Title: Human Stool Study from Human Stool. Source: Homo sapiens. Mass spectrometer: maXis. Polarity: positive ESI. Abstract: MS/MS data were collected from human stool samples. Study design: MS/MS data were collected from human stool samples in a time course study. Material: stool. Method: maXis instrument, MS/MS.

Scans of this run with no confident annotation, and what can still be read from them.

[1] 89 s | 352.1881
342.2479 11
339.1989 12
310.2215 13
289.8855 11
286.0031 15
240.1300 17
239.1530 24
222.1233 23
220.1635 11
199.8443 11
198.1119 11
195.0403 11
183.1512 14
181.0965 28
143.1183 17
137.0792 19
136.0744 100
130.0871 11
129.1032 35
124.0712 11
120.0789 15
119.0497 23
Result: Tentative composition C17H26N3O5+. The call may need more than this one scan. Confidence 0.56.
Annotated peaks: 239.1530 = C16H19N2+ | 222.1233 = C11H16N3O2+ | 220.1635 = C9H22N3O3+ | 198.1119 = C10H16NO3+ | 195.0403 = C8H7N2O4+ | 181.0965 = C9H13N2O2+ | 143.1183 = C7H15N2O+ | 136.0744 = C8H10NO+ | 130.0871 = C6H12NO2+ | 129.1032 = C6H13N2O+ | 119.0497 = C8H7O+

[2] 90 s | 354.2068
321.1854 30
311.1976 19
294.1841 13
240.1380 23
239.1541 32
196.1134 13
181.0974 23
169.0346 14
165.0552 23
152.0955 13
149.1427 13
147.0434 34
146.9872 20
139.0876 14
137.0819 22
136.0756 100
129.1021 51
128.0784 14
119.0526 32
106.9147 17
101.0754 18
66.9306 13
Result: Tentative composition C22H28NO3+. Much of the strong signal is not assigned to this ion.

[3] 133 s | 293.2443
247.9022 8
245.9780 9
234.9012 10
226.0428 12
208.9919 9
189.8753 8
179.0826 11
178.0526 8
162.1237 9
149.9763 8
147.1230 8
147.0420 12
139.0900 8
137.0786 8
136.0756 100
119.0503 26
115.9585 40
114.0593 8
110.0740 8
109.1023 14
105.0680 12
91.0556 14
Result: Unassigned.

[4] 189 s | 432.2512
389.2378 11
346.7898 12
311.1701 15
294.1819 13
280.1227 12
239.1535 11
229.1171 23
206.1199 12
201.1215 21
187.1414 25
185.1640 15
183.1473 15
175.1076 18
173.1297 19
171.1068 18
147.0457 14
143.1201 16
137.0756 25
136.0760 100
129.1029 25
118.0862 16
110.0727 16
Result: Low-mass fragments fit 129.1029 C6H13N2O+, 118.0862 C5H12NO2+.

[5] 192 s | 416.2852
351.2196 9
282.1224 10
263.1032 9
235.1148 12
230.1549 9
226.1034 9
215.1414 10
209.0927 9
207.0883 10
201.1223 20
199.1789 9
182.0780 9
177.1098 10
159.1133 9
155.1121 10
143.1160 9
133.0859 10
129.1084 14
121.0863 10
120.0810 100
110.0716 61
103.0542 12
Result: Low-mass fragments fit 120.0810 C8H10N+, 103.0542 C8H7+.

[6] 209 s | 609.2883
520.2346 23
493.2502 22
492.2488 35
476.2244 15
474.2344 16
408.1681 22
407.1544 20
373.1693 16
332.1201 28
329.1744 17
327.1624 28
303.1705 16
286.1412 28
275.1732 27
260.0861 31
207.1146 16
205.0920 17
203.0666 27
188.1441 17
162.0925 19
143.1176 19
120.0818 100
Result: Low-mass fragments fit 120.0818 C8H10N+.

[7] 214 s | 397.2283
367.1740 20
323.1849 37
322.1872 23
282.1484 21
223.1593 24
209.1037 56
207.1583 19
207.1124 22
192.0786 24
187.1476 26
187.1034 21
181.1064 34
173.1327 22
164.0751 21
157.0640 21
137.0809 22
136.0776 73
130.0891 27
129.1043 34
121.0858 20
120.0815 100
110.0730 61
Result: Low-mass fragments fit 173.1327 C13H17+, 120.0815 C8H10N+.

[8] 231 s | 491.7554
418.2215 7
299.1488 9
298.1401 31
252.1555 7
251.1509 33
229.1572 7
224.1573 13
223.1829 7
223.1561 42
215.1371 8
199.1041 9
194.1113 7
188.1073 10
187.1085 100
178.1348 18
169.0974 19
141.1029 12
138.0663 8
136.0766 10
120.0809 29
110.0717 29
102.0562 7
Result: Low-mass fragments fit 141.1029 C7H13N2O+, 136.0766 C8H10NO+, 120.0809 C8H10N+, 102.0562 C4H8NO2+.

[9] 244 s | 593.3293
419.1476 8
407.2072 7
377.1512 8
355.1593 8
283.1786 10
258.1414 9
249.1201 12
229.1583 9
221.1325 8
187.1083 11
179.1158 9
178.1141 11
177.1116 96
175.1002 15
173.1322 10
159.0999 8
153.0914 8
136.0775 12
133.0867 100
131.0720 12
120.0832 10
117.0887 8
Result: Low-mass fragments fit 173.1322 C13H17+.

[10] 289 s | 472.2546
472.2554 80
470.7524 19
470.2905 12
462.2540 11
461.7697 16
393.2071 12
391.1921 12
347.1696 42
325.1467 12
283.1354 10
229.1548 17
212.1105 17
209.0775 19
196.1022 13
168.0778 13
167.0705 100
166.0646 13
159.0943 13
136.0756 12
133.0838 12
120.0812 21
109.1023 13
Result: Low-mass fragments fit 120.0812 C8H10N+, 109.1023 C8H13+.

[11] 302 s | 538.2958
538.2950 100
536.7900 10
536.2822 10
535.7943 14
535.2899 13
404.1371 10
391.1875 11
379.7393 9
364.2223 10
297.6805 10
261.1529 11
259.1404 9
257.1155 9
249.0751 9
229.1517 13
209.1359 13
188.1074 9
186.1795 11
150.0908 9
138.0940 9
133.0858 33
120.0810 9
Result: Low-mass fragments fit 120.0810 C8H10N+.

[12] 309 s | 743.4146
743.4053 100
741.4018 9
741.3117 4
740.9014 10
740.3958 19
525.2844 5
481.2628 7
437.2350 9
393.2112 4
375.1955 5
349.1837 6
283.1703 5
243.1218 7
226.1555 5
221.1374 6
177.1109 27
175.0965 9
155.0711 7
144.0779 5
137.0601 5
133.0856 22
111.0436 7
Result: Candidate ion formulas, none certain: C45H59O9+ 0.11.

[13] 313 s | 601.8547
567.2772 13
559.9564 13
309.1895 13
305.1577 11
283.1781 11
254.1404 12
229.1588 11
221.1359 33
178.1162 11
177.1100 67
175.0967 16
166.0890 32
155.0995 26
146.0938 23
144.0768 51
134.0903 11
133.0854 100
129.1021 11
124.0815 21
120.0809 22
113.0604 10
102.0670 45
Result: Low-mass fragments fit 120.0809 C8H10N+, 113.0604 C6H9O2+.

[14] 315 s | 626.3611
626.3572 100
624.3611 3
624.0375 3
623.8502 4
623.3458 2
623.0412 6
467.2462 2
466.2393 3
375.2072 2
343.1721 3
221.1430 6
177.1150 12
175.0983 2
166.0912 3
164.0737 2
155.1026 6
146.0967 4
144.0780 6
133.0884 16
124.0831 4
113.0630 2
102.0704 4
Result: Tentative composition C34H49N4O7+. What was isolated is the M+1 isotope of that ion. Confidence 0.64.

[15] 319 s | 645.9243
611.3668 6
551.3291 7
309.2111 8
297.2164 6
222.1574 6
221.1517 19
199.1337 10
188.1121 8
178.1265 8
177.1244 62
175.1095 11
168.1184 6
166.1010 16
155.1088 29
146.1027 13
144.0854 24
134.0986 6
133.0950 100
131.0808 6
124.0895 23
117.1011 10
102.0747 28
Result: Low-mass fragments fit 131.0808 C5H11N2O2+, 117.1011 C5H13N2O+.
